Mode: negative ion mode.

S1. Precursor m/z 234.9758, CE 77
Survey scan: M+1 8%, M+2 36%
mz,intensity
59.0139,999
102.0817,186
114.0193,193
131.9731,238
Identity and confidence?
Reads as inorganic or metal-containing ion. This scan alone may not settle the call. (p = 0.78). Elutes at 8.9 min.

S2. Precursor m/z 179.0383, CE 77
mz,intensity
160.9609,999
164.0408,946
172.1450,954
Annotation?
Best ion formula, uncertain: C6H11O4S-. This scan alone may not settle the call. Some main peaks are unassigned, so the spectrum may be mixed. The spectrum may be mixed. Elutes at 8.9 min.

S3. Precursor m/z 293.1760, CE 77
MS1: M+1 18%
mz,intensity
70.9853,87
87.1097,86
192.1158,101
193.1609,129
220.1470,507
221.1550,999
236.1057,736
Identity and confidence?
Likely CC(C)(C)C1=CC(O)(CCC(=O)O)C=C(C(C)(C)C)C1=O or a close isomer (C17H26O4, [M-H]-). Class: Prenol lipids. (p = 0.80). Elutes at 8.9 min.
Annotated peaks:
- 192.1158 C12H16O2-•
- 220.1470 C14H20O2-•
- 221.1550 C14H21O2- loss of C3H4O2
- 236.1057 C13H16O4-•
Chance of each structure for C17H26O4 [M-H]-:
- CC(C)(C)C1=CC(O)(CCC(=O)O)C=C(C(C)(C)C)C1=O: 0.43
- not listed: 0.57

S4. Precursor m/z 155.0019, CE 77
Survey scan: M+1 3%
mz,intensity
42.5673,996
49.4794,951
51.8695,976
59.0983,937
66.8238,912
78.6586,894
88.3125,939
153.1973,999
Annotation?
Ion formula C3H7O5S-; adduct and structure open. This scan alone may not settle the call. Some main peaks are unassigned, so the spectrum may be mixed. Elutes at 8.9 min.

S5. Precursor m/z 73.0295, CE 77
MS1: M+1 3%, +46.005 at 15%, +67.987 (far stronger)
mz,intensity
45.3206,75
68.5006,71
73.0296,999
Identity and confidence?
Ion formula C3H5O2-; adduct and structure open. This scan alone may not settle the call. Elutes at 8.9 min.

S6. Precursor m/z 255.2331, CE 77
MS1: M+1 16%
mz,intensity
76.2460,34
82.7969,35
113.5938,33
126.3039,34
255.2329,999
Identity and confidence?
Ion formula C16H31O2-; adduct and structure open. This scan alone may not settle the call. Elutes at 8.9 min.

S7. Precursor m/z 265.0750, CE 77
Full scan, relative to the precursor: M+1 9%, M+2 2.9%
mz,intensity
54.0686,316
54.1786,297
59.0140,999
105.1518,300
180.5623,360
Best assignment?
Best ion formula, uncertain: C10H17O6S-. Some main peaks are unassigned, so the spectrum may be mixed. Elutes at 8.9 min.

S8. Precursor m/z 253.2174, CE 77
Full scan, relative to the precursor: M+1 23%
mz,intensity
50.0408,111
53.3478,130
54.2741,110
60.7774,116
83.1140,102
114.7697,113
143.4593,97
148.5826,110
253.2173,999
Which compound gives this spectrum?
Best ion formula, uncertain: C16H29O2-. This scan alone may not settle the call. Elutes at 8.9 min.

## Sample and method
MS platform: Thermo Orbitrap Exploris 240
Run type: blank
Sample: material: Bacterial cells
Study: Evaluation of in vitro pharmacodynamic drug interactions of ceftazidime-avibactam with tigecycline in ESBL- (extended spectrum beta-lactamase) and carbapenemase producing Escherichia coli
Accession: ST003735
